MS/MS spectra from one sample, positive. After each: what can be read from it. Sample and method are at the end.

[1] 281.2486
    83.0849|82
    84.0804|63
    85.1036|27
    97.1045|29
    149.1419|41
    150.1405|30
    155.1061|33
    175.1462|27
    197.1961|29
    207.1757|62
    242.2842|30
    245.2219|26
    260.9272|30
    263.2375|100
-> Mass differences fit H2O to 263.2375. Small ions: 83.0849 C6H11+. Retention 8.4 min.

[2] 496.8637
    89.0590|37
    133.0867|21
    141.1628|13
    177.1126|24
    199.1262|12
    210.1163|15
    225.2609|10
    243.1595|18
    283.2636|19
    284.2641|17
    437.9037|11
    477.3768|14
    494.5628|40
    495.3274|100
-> Small ions: 141.1628 C10H21+, 89.0590 C4H9O2+. Retention 7.7 min.

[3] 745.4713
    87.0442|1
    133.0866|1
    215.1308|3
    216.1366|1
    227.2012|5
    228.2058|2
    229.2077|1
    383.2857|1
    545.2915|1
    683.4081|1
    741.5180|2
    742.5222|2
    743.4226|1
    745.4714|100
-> Small ions: 87.0442 C4H7O2+. Retention 7.0 min.

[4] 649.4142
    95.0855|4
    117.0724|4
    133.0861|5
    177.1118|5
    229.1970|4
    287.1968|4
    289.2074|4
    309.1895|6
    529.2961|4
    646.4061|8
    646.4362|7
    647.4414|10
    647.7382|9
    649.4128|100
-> Ion formula probably C31H62NaO12+. This ion alone may not settle the call. Retention 6.0 min.

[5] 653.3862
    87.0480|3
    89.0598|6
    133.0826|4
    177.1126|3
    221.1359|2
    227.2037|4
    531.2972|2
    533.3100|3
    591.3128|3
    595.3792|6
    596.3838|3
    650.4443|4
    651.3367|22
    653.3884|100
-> Ion formula probably C33H58NaO11+. This ion alone may not settle the call. Retention 6.4 min.

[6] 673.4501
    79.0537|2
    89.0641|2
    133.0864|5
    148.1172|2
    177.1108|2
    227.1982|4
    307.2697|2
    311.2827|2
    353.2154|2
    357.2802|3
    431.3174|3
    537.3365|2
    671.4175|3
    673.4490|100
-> Ion formula probably C36H65O11+. A better scan would help confirm this. Retention 6.8 min.

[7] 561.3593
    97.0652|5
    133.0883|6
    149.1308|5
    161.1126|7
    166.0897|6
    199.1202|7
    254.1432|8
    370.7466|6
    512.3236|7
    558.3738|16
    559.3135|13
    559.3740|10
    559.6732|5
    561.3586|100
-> Ion formula probably C27H54NaO10+. This ion alone may not settle the call. Retention 6.0 min.

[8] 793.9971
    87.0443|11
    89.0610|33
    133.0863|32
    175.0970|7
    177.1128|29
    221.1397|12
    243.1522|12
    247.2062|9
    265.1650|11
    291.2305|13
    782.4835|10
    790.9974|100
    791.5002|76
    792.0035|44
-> Small ions: 87.0443 C4H7O2+. Retention 6.2 min.

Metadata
Species: Homo sapiens
Acquired on: maXis impact HD
Extract: 90% ethanol-water
Method: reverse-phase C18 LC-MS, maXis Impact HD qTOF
Material: stool (fecal swab)
Data set: American Gut Phase 1 - Metabolomics
